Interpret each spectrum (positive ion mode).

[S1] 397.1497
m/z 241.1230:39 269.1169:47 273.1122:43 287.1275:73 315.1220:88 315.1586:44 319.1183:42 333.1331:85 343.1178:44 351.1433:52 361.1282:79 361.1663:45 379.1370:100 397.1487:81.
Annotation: Unknown. tR 284 s.

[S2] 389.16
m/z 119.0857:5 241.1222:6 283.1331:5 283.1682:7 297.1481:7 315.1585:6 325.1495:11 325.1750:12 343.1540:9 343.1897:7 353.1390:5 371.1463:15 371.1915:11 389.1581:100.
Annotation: Small ions: 119.0857 C9H11+. tR 361 s.

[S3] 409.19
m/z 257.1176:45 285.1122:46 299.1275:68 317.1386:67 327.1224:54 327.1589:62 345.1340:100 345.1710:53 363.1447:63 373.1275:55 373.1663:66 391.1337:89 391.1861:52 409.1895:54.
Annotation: Probably not a sample metabolite as such: calcium adduct ion, CaC17H36NO5Cl+. Estimated probability 0.71. tR 302 s.

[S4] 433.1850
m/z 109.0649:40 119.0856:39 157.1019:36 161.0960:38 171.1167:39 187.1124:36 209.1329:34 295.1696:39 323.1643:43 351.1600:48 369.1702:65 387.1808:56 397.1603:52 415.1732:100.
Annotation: Small ions: 171.1167 C13H15+, 157.1019 C12H13+, 119.0856 C9H11+, 109.0649 C7H9O+. tR 362 s.

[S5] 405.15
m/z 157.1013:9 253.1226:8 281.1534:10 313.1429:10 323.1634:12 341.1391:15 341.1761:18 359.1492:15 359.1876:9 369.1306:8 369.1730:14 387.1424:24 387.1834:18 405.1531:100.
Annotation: Likely metal adduct ion. Estimated probability 0.74. tR 338 s.

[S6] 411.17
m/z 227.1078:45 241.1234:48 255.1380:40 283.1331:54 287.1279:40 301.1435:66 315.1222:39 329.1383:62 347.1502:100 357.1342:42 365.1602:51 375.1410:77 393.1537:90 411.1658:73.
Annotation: Probably not a sample metabolite as such: calcium adduct ion, CaC16H34NO6Cl+. Estimated probability 0.67. tR 325 s.

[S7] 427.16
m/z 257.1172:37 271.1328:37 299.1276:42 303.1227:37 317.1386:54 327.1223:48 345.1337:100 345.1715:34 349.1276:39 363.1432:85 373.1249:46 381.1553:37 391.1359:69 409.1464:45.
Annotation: No annotation. tR 286 s.

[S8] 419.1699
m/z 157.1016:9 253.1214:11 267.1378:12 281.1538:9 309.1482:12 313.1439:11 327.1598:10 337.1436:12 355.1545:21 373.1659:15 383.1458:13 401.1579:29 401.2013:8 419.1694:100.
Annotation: Small ions: 157.1016 C12H13+. tR 335 s.

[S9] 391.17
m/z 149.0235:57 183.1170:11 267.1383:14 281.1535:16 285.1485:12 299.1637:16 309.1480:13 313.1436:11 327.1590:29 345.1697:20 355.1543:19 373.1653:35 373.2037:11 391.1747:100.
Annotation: Probably not a sample metabolite as such: calcium adduct ion, CaC16H33NO5S+. Estimated probability 0.53. tR 370 s.

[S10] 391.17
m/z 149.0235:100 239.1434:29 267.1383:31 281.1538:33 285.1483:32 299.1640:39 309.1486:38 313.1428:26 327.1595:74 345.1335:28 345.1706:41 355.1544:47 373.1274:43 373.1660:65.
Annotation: No confident match or formula. tR 344 s.

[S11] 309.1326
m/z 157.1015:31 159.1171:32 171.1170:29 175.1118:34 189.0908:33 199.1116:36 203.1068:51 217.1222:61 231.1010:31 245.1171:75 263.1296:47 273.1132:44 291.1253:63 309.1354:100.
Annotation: Small ions: 171.1170 C13H15+, 159.1171 C12H15+, 157.1015 C12H13+. tR 287 s.

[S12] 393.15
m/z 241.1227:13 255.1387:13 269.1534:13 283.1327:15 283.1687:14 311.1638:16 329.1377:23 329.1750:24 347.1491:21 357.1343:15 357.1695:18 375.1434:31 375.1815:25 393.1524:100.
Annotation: Probably not a sample metabolite as such: calcium adduct ion, CaC15H31NO6S+. Estimated probability 0.52. tR 364 s.

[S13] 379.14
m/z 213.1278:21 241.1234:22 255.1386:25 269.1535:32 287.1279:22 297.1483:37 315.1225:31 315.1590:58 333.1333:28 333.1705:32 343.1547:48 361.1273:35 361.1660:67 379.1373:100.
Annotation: Not annotated. tR 332 s.

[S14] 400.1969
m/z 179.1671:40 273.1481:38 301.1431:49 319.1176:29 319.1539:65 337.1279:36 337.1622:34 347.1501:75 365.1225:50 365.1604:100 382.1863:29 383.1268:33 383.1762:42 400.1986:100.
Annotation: Unknown. tR 313 s.

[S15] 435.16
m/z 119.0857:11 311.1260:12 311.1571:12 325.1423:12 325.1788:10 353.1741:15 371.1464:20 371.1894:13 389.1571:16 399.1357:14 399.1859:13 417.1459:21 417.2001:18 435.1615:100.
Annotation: Likely metal adduct ion. Estimated probability 0.59. tR 342 s.

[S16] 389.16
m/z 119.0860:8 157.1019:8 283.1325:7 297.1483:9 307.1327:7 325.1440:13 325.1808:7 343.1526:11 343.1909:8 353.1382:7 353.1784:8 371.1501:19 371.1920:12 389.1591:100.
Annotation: Small ions: 157.1019 C12H13+, 119.0860 C9H11+. tR 338 s.

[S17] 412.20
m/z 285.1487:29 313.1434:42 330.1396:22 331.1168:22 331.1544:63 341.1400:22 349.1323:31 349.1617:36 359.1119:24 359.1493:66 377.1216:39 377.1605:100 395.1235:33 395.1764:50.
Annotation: Unknown. tR 307 s.

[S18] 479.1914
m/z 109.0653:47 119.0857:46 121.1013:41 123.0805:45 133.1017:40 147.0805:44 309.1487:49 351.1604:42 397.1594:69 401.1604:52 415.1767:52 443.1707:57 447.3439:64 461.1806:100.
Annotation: Small ions: 133.1017 C10H13+, 123.0805 C8H11O+, 121.1013 C9H13+, 119.0857 C9H11+, 109.0653 C7H9O+. tR 329 s.

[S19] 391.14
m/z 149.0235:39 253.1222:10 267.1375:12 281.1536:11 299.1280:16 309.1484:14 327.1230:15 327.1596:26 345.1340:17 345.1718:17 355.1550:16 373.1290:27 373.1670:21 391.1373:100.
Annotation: Not annotated. tR 310 s.

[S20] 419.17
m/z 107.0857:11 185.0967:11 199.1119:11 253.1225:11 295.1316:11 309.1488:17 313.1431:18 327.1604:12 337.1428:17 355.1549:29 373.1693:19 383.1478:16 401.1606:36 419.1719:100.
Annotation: Small ions: 107.0857 C8H11+. tR 304 s.

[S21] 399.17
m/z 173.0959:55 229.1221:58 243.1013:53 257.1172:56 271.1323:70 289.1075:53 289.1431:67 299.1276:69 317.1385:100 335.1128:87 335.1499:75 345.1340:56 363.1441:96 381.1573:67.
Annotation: Probably not a sample metabolite as such: calcium adduct ion, CaC18H31O7+. Estimated probability 0.58. tR 279 s.

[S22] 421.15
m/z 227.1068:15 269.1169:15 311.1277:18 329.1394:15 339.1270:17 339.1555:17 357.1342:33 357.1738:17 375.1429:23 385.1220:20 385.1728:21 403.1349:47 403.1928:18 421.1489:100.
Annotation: Not annotated. tR 277 s.

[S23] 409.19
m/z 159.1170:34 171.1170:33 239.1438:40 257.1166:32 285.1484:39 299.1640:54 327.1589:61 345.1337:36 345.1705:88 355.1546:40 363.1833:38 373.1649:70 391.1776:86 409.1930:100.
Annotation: Probably not a sample metabolite as such: calcium adduct ion, CaC17H36NO5Cl+. Estimated probability 0.65. tR 363 s.

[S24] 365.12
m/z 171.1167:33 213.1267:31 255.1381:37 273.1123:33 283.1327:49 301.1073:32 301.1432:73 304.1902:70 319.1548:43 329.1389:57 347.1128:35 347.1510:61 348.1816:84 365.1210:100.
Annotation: Likely metal adduct ion. Estimated probability 0.63. tR 288 s.

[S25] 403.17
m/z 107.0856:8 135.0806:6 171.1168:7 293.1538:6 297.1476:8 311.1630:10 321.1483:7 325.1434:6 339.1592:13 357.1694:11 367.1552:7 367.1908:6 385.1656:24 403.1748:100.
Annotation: Probably not a sample metabolite as such: calcium adduct ion, CaC17H33NO5S+. Estimated probability 0.52. tR 361 s.

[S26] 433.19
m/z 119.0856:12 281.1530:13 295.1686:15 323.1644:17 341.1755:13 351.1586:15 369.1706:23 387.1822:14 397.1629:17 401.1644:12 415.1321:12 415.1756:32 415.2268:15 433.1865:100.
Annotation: Small ions: 119.0856 C9H11+. tR 355 s.

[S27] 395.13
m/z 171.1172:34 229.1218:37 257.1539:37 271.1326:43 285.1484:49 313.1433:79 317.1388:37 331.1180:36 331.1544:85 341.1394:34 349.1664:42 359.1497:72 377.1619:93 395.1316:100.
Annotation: Small ions: 171.1172 C13H15+. tR 304 s.

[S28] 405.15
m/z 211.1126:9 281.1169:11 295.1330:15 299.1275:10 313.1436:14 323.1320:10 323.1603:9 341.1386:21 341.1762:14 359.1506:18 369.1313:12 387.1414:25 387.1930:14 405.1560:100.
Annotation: No confident match or formula. tR 301 s.

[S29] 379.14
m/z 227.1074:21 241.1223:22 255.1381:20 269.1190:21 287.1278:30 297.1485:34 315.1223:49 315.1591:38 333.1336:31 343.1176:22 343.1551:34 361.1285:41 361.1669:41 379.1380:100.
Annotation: No annotation. tR 300 s.

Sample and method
Source given for the study: Pseudonitzschia
Acquired on: Q-Exactive
Study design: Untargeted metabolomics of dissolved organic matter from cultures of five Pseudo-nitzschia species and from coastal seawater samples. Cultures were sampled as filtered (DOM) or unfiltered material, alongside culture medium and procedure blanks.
Title: Pseudonitzschia Metabolomes
MassIVE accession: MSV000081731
